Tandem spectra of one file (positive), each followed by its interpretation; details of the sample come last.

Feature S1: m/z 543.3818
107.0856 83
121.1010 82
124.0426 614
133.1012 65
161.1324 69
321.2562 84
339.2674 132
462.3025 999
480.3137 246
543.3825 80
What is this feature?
Tentative composition C29H55N2O5S+. The call may need more than this one scan. RT 379 s.
Possible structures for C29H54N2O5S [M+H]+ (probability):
CCCCCCCCC=CCCCCCCCC(=O)SCCNC(=O)CCNC(=O)C(O)C(C)(C)CO (in silico), p=0.11
other, p=0.89
Peak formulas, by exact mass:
543.3825: precursor
480.3137: C27H46NO4S+ loss of C2H9NO
462.3025: C27H44NO3S+ loss of C2H11NO2
321.2562: C16H37N2O2S+
161.1324: C12H17+
133.1012: C10H13+
124.0426: C3H10NO2S+
121.1010: C9H13+
107.0856: C8H11+

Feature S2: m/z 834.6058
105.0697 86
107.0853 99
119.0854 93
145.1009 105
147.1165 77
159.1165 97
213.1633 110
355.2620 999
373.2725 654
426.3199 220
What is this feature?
[2M+NH4]+ of C24H40O5; best candidate, uncertain: cholic acid, CC(CCC(=O)O)C1CCC2C3C(O)CC4CC(O)CCC4(C)C3CC(O)C12C. Likely class: Steroids and steroid derivatives. Another ion of the same compound would help confirm this. RT 366 s.
Peak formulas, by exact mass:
426.3199: C24H44NO5+
373.2725: C24H37O3+
355.2620: C24H35O2+
213.1633: C16H21+
159.1165: C12H15+
147.1165: C11H15+
145.1009: C11H13+
119.0854: C9H11+
107.0853: C8H11+
105.0697: C8H9+

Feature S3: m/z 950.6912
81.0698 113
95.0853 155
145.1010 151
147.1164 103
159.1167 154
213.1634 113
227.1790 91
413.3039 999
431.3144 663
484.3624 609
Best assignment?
[2M+NH4]+ of C27H46O6; probably CC(CCCC(CO)C(=O)O)C1CCC2C3C(O)CC4CC(O)CCC4(C)C3CC(O)C12C or a near isomer. Likely class: Steroids and steroid derivatives. Another ion of the same compound would help confirm this. RT 373 s.
Peak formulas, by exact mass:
484.3624: C27H50NO6+
431.3144: C27H43O4+
413.3039: C27H41O3+
227.1790: C17H23+
213.1634: C16H21+
159.1167: C12H15+
147.1164: C11H15+
145.1010: C11H13+
95.0853: C7H11+
81.0698: C6H9+

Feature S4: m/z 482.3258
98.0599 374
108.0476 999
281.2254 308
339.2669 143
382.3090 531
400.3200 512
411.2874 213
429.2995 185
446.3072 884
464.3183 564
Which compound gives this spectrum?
Fragments with one fitting formula: 98.0599 C5H8NO+. RT 363 s.

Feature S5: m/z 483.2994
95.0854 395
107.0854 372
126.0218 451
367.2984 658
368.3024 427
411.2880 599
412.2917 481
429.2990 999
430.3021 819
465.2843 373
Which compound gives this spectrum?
Fragments with one fitting formula: 107.0854 C8H11+, 95.0854 C7H11+. RT 382 s.

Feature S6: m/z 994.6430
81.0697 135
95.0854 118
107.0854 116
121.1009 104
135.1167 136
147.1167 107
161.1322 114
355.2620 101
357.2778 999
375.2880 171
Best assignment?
Fragments with one fitting formula: 161.1322 C12H17+, 147.1167 C11H15+, 135.1167 C10H15+, 121.1009 C9H13+, 107.0854 C8H11+, 95.0854 C7H11+, 81.0697 C6H9+. RT 366 s.

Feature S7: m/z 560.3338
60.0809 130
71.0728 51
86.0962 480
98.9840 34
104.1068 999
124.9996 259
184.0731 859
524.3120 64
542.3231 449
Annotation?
Likely formula C28H50NO8P ([M+H]+, ion C28H51NO8P+). Likely class: Glycerophospholipids. RT 384 s.
Peak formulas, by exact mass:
542.3231: C28H49NO7P+ loss of H2O
524.3120: C28H47NO6P+ loss of 2 H2O
184.0731: C5H15NO4P+
124.9996: C2H6O4P+
104.1068: C5H14NO+
86.0962: C5H12N+
60.0809: C3H10N+

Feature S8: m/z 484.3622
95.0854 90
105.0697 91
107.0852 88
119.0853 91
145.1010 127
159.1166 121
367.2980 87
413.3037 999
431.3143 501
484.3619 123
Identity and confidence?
Likely formula C27H46O6 ([M+NH4]+, ion C27H50NO6+). Likely class: Steroids and steroid derivatives. RT 387 s.
Possible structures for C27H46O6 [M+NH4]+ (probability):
CC(CCC(O)C(C)C(=O)O)C1CCC2C3C(O)CC4CC(O)CCC4(C)C3CC(O)C12C, p=0.16
CC(CCCC(CO)C(=O)O)C1CCC2C3C(O)CC4CC(O)CCC4(C)C3CC(O)C12C, p=0.15
CC(CC(O)CC(C)C1CCC2C3C(O)CC4CC(O)CCC4(C)C3CC(O)C12C)C(=O)O, p=0.09
CC(CCCC(C)C1CCC2C3C(O)C(O)C4CC(O)CCC4(C)C3CC(O)C12C)C(=O)O, p=0.04
CC(CCC(O)C(C)C1CCC2C3C(O)CC4CC(O)CCC4(C)C3CC(O)C12C)C(=O)O, p=0.03
other, p=0.53
Peak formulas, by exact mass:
484.3619: precursor
431.3143: C27H43O4+ loss of 2 H2O + NH3
413.3037: C27H41O3+ loss of H9NO3
367.2980: C26H39O+ loss of CH11NO5
159.1166: C12H15+
145.1010: C11H13+
119.0853: C9H11+
107.0852: C8H11+
105.0697: C8H9+
95.0854: C7H11+

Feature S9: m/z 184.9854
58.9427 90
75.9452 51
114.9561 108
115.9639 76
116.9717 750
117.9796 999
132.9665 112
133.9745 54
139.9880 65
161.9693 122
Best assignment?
Reads as inorganic or metal-containing ion. RT 382 s.

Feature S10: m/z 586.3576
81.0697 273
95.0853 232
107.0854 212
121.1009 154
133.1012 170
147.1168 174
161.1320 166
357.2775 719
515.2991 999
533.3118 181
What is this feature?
[M+NH4]+ of C30H48O10; a weak lead is chenodeoxycholoyl-24-O-(beta-glucuronate), CC(CCC(=O)OC1OC(C(=O)O)C(O)C(O)C1O)C1CCC2C3C(O)CC4CC(O)CCC4(C)C3CCC12C or something close to it. Likely class: Steroids and steroid derivatives. RT 364 s.
Possible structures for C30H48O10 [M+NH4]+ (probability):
chenodeoxycholoyl-24-O-(beta-glucuronate), CC(CCC(=O)OC1OC(C(=O)O)C(O)C(O)C1O)C1CCC2C3C(O)CC4CC(O)CCC4(C)C3CCC12C, p=0.22
hyodeoxycholate 6-O-(beta-glucuronate), CC(CCC(=O)O)C1CCC2C3CC(OC4OC(C(=O)O)C(O)C(O)C4O)C4CC(O)CCC4(C)C3CCC12C, p=0.13
hyodeoxycholoyl-24-O-(beta-glucuronate), CC(CCC(=O)OC1OC(C(=O)O)C(O)C(O)C1O)C1CCC2C3CC(O)C4CC(O)CCC4(C)C3CCC12C, p=0.08
deoxycholoyl-24-O-(beta-glucuronate), CC(CCC(=O)OC1OC(C(=O)O)C(O)C(O)C1O)C1CCC2C3CCC4CC(O)CCC4(C)C3CC(O)C12C, p=0.08
CC(CCC(=O)O)C1CCC2C3C(O)CC4CC(OC5OC(C(=O)O)C(O)C(O)C5O)CCC4(C)C3CCC12C, p=0.06
other, p=0.43
Peak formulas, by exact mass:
533.3118: C30H45O8+ loss of 2 H2O + NH3
515.2991: C30H43O7+ loss of H9NO3
357.2775: C24H37O2+
161.1320: C12H17+
147.1168: C11H15+
133.1012: C10H13+
121.1009: C9H13+
107.0854: C8H11+
95.0853: C7H11+
81.0697: C6H9+

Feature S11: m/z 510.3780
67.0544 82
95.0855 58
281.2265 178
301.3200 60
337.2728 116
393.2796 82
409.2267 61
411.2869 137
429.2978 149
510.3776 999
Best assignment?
Tentative composition C29H52NO6+. A better scan would help confirm this. RT 365 s.
Peak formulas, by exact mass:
510.3776: precursor
429.2978: C27H41O4+ loss of C2H11NO2
393.2796: C27H37O2+ loss of C2H15NO4
337.2728: C21H37O3+ loss of C8H15NO3
95.0855: C7H11+
67.0544: C5H7+

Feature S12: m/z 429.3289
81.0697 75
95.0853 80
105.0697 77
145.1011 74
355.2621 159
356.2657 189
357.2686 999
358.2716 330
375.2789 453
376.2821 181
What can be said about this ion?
Fragments with one fitting formula: 145.1011 C11H13+, 105.0697 C8H9+, 95.0853 C7H11+, 81.0697 C6H9+. RT 369 s.

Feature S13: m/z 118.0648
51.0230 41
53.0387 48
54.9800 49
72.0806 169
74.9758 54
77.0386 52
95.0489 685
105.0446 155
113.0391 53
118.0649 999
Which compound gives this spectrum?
Composition C8H8N+; not identified further. A better scan would help confirm this. Some main peaks are unassigned, so the spectrum may be mixed. RT 368 s.

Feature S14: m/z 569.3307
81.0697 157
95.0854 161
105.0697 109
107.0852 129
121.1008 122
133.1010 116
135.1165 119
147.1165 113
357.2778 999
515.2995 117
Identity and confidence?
Composition C30H49O10+; not identified further. Likely class: Steroids and steroid derivatives. RT 365 s.
Possible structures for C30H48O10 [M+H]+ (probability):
chenodeoxycholoyl-24-O-(beta-glucuronate), CC(CCC(=O)OC1OC(C(=O)O)C(O)C(O)C1O)C1CCC2C3C(O)CC4CC(O)CCC4(C)C3CCC12C, p=0.08
deoxycholoyl-24-O-(beta-glucuronate), CC(CCC(=O)OC1OC(C(=O)O)C(O)C(O)C1O)C1CCC2C3CCC4CC(O)CCC4(C)C3CC(O)C12C, p=0.06
hyodeoxycholate 6-O-(beta-glucuronate), CC(CCC(=O)O)C1CCC2C3CC(OC4OC(C(=O)O)C(O)C(O)C4O)C4CC(O)CCC4(C)C3CCC12C, p=0.05
other, p=0.81
Peak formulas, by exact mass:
515.2995: C30H43O7+ loss of 3 H2O
357.2778: C24H37O2+
147.1165: C11H15+
135.1165: C10H15+
133.1010: C10H13+
121.1008: C9H13+
107.0852: C8H11+
105.0697: C8H9+
95.0854: C7H11+
81.0697: C6H9+

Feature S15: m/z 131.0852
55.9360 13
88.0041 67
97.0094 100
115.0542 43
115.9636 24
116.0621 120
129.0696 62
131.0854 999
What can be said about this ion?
Composition C10H11+; not identified further. May be an in-source fragment. RT 368 s.

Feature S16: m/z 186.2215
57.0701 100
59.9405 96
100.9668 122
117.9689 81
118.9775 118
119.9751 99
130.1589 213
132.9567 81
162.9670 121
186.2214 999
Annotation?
Composition C12H28N+; not identified further. RT 395 s.

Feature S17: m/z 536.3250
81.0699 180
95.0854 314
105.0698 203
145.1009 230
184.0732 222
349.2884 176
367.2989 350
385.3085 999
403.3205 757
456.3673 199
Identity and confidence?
Likely formula C26H46O8S ([M+NH4]+, ion C26H50NO8S+). Likely class: Steroids and steroid derivatives. RT 382 s.
Possible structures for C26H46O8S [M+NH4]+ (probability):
CC(CCC(CCO)OS(=O)(=O)O)C1CCC2C3C(O)CC4CC(O)CCC4(C)C3CC(O)C12C, p=0.18
CC(CCC(O)CCOS(=O)(=O)O)C1CCC2C3C(O)CC4CC(O)CCC4(C)C3CC(O)C12C (in silico), p=0.07
other, p=0.75
Peak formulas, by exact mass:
456.3673: C26H50NO5+ loss of SO3
184.0732: C9H12O4+•
145.1009: C11H13+
105.0698: C8H9+
95.0854: C7H11+
81.0699: C6H9+

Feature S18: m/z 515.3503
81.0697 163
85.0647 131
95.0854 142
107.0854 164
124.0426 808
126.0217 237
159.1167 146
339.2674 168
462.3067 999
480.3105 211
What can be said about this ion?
Likely formula C27H47NO5S ([M+NH4]+, ion C27H51N2O5S+). Likely class: Steroids and steroid derivatives. RT 379 s.
Possible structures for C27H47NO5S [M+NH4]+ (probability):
CC(CCC(=O)NCCS(C)(=O)=O)C1CCC2C3C(O)CC4CC(O)CCC4(C)C3CCC12C, p=0.47
CC(CCC(=O)NCCS(C)(=O)=O)C1CCC2C3CCC4CC(O)CCC4(C)C3CC(O)C12C, p=0.06
other, p=0.47
Peak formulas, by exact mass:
339.2674: C24H35O+ loss of C3H16N2O4S
159.1167: C12H15+
126.0217: C2H8NO3S+
124.0426: C3H10NO2S+
107.0854: C8H11+
95.0854: C7H11+
85.0647: C5H9O+
81.0697: C6H9+

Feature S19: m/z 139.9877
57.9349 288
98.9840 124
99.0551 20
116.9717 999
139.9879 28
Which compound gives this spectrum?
Reads as inorganic or metal-containing ion. RT 383 s.

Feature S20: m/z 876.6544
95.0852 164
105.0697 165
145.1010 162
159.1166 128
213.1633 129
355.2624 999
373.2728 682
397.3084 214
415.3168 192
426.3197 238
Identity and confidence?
Fragments with one fitting formula: 159.1166 C12H15+, 145.1010 C11H13+, 105.0697 C8H9+, 95.0852 C7H11+. RT 376 s.

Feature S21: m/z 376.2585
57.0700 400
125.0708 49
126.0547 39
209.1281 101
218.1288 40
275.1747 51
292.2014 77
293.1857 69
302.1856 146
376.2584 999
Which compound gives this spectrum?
[M+H]+ of C21H33N3O3, probably CC(C)(C)C(=O)Nc1cc(NC(=O)C(C)(C)C)cc(NC(=O)C(C)(C)C)c1. Likely class: Benzene and substituted derivatives. RT 385 s.
Possible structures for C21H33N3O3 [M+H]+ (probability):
CC(C)(C)C(=O)Nc1cc(NC(=O)C(C)(C)C)cc(NC(=O)C(C)(C)C)c1, p=0.75
other, p=0.25
Peak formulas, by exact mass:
376.2584: precursor
302.1856: C17H24N3O2+ loss of C4H10O
293.1857: C16H25N2O3+ loss of C5H9N
292.2014: C16H26N3O2+ (piece *Nc1cc(NC(=O)C(C)(C)C)cc(NC(=O)C(C)(C)C)c1)
275.1747: C16H23N2O2+ (piece *c1cc(NC(=O)C(C)(C)C)cc(NC(=O)C(C)(C)C)c1)
218.1288: C12H16N3O+ loss of C9H18O2
209.1281: C11H17N2O2+ loss of C10H17NO
126.0547: C6H8NO2+
125.0708: C6H9N2O+
57.0700: C4H9+ (piece *C(C)(C)C)

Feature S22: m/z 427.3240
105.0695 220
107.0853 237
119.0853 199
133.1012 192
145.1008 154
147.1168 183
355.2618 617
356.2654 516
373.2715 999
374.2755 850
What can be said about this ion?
Composition C24H44NO5+; not identified further. Likely class: Steroids and steroid derivatives. What was isolated is the M+1 isotope of that ion. RT 365 s.

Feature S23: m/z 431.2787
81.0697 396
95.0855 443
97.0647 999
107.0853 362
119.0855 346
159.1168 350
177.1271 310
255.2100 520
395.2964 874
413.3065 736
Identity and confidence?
[M+Na]+ of C24H40O5; a weak lead is cholic acid, CC(CCC(=O)O)C1CCC2C3C(O)CC4CC(O)CCC4(C)C3CC(O)C12C or something close to it. Likely class: Steroids and steroid derivatives. RT 388 s.
Possible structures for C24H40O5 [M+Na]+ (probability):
3alpha,11beta,12beta-Trihydroxy-5beta-cholan-24-oic Acid, CC(CCC(=O)O)C1CCC2C3CCC4CC(O)CCC4(C)C3C(O)C(O)C12C, p=0.07
cholic acid, CC(CCC(=O)O)C1CCC2C3C(O)CC4CC(O)CCC4(C)C3CC(O)C12C, p=0.04
1,3,12-Trihydroxycholan-24-oic acid, CC(CCC(=O)O)C1CCC2C3CCC4CC(O)CC(O)C4(C)C3CC(O)C12C, p=0.04
Cygnocholic acid, CC(CCC(=O)O)C1CC(O)C2C3C(O)CC4CC(O)CCC4(C)C3CCC12C, p=0.04
avicholic acid, CC(CCC(=O)O)C1C(O)CC2C3C(O)CC4CC(O)CCC4(C)C3CCC21C, p=0.03
other, p=0.78
Peak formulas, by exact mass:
255.2100: C19H27+ loss of C5H13NaO5
177.1271: C12H17O+
159.1168: C12H15+
119.0855: C9H11+
107.0853: C8H11+
97.0647: C6H9O+
95.0855: C7H11+
81.0697: C6H9+

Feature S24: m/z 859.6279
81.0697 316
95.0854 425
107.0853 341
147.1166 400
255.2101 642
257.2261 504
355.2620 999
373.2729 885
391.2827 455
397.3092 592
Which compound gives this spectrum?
Fragments with one fitting formula: 147.1166 C11H15+, 107.0853 C8H11+, 95.0854 C7H11+, 81.0697 C6H9+. RT 377 s.

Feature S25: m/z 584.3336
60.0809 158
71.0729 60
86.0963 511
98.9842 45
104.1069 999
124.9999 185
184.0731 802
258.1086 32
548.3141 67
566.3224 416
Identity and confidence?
A weak lead: LPC 22:6;O, C30H50NO8P, [M+H]+. RT 382 s.
Peak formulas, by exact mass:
566.3224: C30H49NO7P+ loss of H2O
548.3141: C30H47NO6P+ loss of 2 H2O
184.0731: C5H15NO4P+
124.9999: C2H6O4P+
104.1069: C5H14NO+
98.9842: H4O4P+
86.0963: C5H12N+
60.0809: C3H10N+

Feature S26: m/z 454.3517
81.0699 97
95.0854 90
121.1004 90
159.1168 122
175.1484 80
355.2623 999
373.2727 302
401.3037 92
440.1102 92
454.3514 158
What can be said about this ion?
Likely formula C26H44O5 ([M+NH4]+, ion C26H48NO5+). Likely class: Steroids and steroid derivatives. RT 374 s.
Possible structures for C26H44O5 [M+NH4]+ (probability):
CCOC1CCC2(C)C(C1)CC(O)C1C2CC(O)C2(C)C(C(C)CCC(=O)O)CCC12, p=0.19
CCOC1CC2CC(O)CCC2(C)C2CC(O)C3(C)C(C(C)CCC(=O)O)CCC3C12, p=0.15
COC1CCC2(C)C(C1)CC(OC)C1C2CC(O)C2(C)C(C(C)CCC(=O)O)CCC12, p=0.07
other, p=0.59
Peak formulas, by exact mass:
454.3514: precursor
401.3037: C26H41O3+ loss of 2 H2O + NH3
373.2727: C24H37O3+ loss of C2H11NO2
355.2623: C24H35O2+ loss of C2H13NO3
175.1484: C13H19+
159.1168: C12H15+
121.1004: C9H13+
95.0854: C7H11+
81.0699: C6H9+

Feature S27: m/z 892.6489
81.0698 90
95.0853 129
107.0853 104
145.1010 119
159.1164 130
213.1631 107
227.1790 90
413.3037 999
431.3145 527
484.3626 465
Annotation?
Fragments with one fitting formula: 159.1164 C12H15+, 145.1010 C11H13+, 107.0853 C8H11+, 95.0853 C7H11+, 81.0698 C6H9+. RT 373 s.

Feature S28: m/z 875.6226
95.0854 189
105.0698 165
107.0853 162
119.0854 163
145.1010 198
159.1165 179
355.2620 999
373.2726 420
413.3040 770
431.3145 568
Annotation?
Fragments with one fitting formula: 159.1165 C12H15+, 145.1010 C11H13+, 119.0854 C9H11+, 107.0853 C8H11+, 105.0698 C8H9+, 95.0854 C7H11+. RT 372 s.

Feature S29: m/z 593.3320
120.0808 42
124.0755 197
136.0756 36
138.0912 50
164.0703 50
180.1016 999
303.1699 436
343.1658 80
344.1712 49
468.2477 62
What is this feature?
[M+H]+ of C33H44N4O6, probably Urobilinogen, CCC1=C(C)C(Cc2[nH]c(Cc3[nH]c(CC4NC(=O)C(C)=C4CC)c(C)c3CCC(=O)O)c(CCC(=O)O)c2C)NC1=O. Likely class: Tetrapyrroles and derivatives. RT 362 s.
Possible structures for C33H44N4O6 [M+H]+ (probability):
Urobilinogen, CCC1=C(C)C(Cc2[nH]c(Cc3[nH]c(CC4NC(=O)C(C)=C4CC)c(C)c3CCC(=O)O)c(CCC(=O)O)c2C)NC1=O, p=0.71
CCC1=C(C)C(Cc2[nH]c(Cc3[nH]c(CC4NC(=O)C(CC)=C4C)c(C)c3CCC(=O)O)c(CCC(=O)O)c2C)NC1=O, p=0.06
other, p=0.23
Peak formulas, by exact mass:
468.2477: C26H34N3O5+ loss of C7H11NO
343.1658: C19H23N2O4+
303.1699: C17H23N2O3+
180.1016: C10H14NO2+
164.0703: C9H10NO2+
138.0912: C8H12NO+
124.0755: C7H10NO+
120.0808: C8H10N+

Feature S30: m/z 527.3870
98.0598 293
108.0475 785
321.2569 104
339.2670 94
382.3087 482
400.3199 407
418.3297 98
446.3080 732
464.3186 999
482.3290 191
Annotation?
Tentative composition C29H55N2O4S+. Likely class: Steroids and steroid derivatives. A better scan would help confirm this. RT 363 s.
Peak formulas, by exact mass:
482.3290: C27H48NO4S+ loss of C2H7N
464.3186: C27H46NO3S+ loss of C2H9NO
446.3080: C27H44NO2S+ loss of C2H11NO2
418.3297: C26H44NO3+ loss of C3H11NOS
400.3199: C26H42NO2+ loss of C3H13NO2S
382.3087: C26H40NO+ loss of C3H15NO3S
321.2569: C16H37N2O2S+
108.0475: C3H10NOS+
98.0598: C5H8NO+

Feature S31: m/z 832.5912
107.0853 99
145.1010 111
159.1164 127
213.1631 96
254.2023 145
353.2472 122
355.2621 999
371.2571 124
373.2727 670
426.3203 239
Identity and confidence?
Tentative composition C48H82NO10+. Likely class: Steroids and steroid derivatives. RT 367 s.
Peak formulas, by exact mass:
426.3203: C24H44NO5+
373.2727: C24H37O3+
371.2571: C24H35O3+
355.2621: C24H35O2+
353.2472: C24H33O2+
254.2023: C19H26+•
213.1631: C16H21+
159.1164: C12H15+
145.1010: C11H13+
107.0853: C8H11+

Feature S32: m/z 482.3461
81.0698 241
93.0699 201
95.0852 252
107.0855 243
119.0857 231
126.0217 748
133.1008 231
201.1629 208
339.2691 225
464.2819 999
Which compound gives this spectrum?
Likely formula C27H44O6 ([M+NH4]+, ion C27H48NO6+). Likely class: Steroids and steroid derivatives. RT 392 s.
Peak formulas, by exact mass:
339.2691: C24H35O+ loss of C3H13NO5
201.1629: C15H21+
133.1008: C10H13+
119.0857: C9H11+
107.0855: C8H11+
95.0852: C7H11+
93.0699: C7H9+
81.0698: C6H9+

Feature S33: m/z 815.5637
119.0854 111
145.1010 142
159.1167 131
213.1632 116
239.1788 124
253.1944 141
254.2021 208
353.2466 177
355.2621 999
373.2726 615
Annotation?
Tentative composition C48H79O10+. Another ion of the same compound would help confirm this. RT 367 s.
Peak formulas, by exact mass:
373.2726: C24H37O3+
355.2621: C24H35O2+
353.2466: C24H33O2+
254.2021: C19H26+•
253.1944: C19H25+
239.1788: C18H23+
213.1632: C16H21+
159.1167: C12H15+
145.1010: C11H13+
119.0854: C9H11+

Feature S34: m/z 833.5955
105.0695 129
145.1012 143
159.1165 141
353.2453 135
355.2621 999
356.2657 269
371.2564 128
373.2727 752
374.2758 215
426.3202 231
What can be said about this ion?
Tentative composition C48H82NO10+. What was isolated is the M+1 isotope of that ion. RT 372 s.

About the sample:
Organism or sample type: Mus musculus
Mass spectrometer: Q Exactive
Material: gallbladder
Extract: 70% methanol
Title: BAAT knockout mouse metabolome
Keywords: Mouse, bile acid, BAAT
MassIVE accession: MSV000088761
